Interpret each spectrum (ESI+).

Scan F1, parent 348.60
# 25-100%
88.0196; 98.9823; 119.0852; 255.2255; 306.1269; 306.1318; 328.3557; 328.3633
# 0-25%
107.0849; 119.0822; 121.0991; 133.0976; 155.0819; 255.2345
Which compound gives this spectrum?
By mass alone: 119.0852 C9H11+. tR 25.6 min.

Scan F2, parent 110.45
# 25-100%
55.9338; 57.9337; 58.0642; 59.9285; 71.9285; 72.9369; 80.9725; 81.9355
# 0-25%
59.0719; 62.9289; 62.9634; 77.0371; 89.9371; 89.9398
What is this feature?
Not annotated. tR 25.6 min.

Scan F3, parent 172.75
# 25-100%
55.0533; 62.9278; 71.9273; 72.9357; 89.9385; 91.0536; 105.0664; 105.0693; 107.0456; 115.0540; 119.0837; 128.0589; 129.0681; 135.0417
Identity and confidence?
Not annotated. tR 25.7 min.

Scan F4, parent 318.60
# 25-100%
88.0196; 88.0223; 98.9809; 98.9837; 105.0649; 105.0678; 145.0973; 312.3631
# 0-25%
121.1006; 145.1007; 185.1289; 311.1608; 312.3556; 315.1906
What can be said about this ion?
Unknown. tR 25.6 min.

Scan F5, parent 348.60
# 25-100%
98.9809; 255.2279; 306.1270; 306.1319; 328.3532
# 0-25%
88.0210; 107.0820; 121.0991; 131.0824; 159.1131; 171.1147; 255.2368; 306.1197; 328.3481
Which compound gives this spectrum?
By mass alone: 107.0820 C3H11N2O2+. tR 25.6 min.

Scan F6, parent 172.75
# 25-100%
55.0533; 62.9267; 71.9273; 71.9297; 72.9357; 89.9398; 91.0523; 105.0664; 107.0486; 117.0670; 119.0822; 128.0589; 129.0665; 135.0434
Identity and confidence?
Unassigned. tR 25.6 min.

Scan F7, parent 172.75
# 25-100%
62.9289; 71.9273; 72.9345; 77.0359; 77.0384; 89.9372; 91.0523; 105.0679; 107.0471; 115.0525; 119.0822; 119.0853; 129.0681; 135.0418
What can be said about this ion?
No confident match or formula. tR 25.6 min.

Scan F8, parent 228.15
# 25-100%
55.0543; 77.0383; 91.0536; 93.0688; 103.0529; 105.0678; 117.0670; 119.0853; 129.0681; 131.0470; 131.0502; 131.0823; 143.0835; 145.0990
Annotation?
By mass alone: 119.0853 C9H11+, 77.0383 C6H5+, 55.0543 C4H7+. tR 25.7 min.

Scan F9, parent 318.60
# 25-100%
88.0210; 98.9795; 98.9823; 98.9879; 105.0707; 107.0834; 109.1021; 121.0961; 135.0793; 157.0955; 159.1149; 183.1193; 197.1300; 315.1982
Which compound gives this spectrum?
Unknown. tR 25.7 min.

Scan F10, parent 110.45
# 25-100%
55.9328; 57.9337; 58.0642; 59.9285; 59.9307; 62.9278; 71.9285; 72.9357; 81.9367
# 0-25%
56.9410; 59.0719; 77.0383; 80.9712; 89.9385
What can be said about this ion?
Unassigned. tR 25.7 min.

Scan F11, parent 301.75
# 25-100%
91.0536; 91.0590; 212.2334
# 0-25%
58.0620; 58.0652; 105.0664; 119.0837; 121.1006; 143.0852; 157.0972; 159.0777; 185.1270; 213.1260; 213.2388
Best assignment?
By mass alone: 58.0652 C3H8N+. tR 25.7 min.

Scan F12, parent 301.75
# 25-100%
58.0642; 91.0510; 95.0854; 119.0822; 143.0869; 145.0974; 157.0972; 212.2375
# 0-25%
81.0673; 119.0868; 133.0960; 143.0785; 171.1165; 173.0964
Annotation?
By mass alone: 95.0854 C7H11+. tR 25.7 min.

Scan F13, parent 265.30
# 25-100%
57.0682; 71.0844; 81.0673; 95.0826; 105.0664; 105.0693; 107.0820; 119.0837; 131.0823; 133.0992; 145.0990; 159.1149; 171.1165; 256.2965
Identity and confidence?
Unknown. tR 25.7 min.

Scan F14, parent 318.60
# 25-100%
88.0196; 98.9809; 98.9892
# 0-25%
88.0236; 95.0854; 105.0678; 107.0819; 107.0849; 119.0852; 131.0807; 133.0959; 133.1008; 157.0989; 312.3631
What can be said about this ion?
By mass alone: 107.0819 C3H11N2O2+, 95.0854 C7H11+. tR 25.6 min.

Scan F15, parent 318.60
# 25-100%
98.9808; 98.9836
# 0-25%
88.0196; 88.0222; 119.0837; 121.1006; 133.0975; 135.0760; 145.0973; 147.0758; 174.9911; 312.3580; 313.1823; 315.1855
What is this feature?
Unassigned. tR 25.6 min.

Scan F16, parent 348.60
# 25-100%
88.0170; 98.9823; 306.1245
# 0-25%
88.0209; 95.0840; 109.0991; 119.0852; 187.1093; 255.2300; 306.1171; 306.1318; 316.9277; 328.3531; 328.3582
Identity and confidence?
By mass alone: 119.0852 C9H11+. tR 25.6 min.

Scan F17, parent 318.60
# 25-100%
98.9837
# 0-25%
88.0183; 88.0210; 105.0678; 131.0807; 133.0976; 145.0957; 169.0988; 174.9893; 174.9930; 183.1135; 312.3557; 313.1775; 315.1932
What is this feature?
Unassigned. tR 25.6 min.

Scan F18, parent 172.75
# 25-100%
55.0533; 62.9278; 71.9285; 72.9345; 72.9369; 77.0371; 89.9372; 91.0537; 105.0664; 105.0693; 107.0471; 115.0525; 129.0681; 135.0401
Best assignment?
Unassigned. tR 25.6 min.

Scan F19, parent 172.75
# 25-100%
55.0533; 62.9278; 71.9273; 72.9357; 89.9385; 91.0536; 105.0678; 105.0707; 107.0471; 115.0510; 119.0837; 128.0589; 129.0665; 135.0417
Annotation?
Not annotated. tR 25.6 min.

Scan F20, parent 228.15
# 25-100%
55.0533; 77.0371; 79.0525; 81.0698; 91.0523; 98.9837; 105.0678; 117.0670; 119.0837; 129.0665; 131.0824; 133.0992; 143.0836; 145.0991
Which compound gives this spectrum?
By mass alone: 81.0698 C6H9+. tR 25.6 min.

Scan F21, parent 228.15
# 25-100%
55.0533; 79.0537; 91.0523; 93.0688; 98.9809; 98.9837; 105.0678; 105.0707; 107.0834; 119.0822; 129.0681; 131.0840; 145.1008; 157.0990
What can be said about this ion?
Unknown. tR 25.6 min.

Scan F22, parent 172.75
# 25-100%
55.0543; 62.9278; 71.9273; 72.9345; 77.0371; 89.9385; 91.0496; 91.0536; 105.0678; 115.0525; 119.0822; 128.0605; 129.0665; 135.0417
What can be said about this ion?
Unassigned. tR 25.7 min.

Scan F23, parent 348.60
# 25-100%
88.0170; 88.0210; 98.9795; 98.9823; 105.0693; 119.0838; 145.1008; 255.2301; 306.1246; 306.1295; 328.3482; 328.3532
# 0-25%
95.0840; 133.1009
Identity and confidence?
Unknown. tR 25.6 min.

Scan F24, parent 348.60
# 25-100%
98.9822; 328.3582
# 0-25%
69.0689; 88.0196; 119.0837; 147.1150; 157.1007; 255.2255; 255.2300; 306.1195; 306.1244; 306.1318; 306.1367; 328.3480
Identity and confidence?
No confident match or formula. tR 25.6 min.

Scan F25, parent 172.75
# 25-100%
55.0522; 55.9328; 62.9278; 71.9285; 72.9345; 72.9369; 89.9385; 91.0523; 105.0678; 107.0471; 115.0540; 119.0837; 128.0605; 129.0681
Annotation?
No annotation. tR 25.6 min.

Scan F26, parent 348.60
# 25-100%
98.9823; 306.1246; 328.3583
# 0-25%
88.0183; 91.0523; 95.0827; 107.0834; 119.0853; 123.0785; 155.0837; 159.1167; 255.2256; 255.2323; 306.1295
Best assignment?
By mass alone: 119.0853 C9H11+. tR 25.6 min.

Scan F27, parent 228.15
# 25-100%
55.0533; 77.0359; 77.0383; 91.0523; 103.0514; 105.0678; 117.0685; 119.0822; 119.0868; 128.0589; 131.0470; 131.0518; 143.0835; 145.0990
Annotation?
By mass alone: 77.0383 C6H5+. tR 25.7 min.

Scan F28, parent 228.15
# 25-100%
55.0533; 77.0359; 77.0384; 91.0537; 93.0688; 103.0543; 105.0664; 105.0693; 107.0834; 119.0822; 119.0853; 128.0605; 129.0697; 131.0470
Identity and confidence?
By mass alone: 129.0697 C10H9+, 119.0853 C9H11+, 103.0543 C8H7+, 77.0384 C6H5+. tR 25.6 min.

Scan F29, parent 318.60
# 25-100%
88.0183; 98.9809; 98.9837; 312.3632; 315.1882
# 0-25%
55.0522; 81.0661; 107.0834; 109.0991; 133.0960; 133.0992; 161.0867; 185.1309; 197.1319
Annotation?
No confident match or formula. tR 25.6 min.

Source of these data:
Species named by the depositors: Water
Preparation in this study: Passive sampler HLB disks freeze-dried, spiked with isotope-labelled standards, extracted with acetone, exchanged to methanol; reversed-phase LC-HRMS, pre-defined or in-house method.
Method: in-house method, reversed-phase LC-HRMS
Material: drinking water passive sampler extract
